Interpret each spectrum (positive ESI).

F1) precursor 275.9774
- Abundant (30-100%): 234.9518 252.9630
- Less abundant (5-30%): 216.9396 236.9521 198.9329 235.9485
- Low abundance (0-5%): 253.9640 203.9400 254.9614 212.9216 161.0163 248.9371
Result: Reads as inorganic or metal-containing ion. Confidence 0.80. Elutes at 62 s.

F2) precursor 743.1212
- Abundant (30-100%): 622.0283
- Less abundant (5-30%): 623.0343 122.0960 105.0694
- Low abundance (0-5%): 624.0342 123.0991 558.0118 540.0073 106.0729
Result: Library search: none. No confident formula. By mass alone: 122.0960 C8H12N+, 105.0694 C8H9+. Elutes at 72 s.

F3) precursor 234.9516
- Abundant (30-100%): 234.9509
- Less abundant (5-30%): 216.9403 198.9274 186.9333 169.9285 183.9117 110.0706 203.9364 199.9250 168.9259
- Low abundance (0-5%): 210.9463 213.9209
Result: Reads as inorganic or metal-containing ion. Confidence 0.65. Elutes at 55 s.

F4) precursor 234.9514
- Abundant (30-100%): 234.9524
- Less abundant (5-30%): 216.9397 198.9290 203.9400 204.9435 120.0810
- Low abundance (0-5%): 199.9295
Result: Reads as inorganic or metal-containing ion. Confidence 0.80. Elutes at 88 s.

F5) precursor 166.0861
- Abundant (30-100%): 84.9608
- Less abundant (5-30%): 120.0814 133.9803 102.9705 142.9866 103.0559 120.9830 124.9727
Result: Composition C9H12NO2+; not identified further. Much of the strong signal is not assigned to this ion. Elutes at 64 s.

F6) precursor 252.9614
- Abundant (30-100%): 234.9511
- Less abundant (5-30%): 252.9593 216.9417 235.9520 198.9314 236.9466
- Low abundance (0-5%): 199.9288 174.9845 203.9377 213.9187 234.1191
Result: Reads as inorganic or metal-containing ion. Confidence 0.80. Elutes at 65 s.

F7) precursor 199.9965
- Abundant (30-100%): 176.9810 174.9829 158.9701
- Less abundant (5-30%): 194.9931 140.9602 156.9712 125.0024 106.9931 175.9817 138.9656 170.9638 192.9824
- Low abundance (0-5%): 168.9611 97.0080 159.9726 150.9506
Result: Reads as inorganic or metal-containing ion. Confidence 0.80. Elutes at 57 s.

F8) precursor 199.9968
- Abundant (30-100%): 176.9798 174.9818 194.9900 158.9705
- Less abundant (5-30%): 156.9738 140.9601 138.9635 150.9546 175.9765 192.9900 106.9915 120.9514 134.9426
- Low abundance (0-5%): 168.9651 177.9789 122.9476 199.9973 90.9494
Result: Reads as inorganic or metal-containing ion. Confidence 0.80. Elutes at 88 s.

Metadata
Source: Mus musculus
Instrument: maXis
Preparation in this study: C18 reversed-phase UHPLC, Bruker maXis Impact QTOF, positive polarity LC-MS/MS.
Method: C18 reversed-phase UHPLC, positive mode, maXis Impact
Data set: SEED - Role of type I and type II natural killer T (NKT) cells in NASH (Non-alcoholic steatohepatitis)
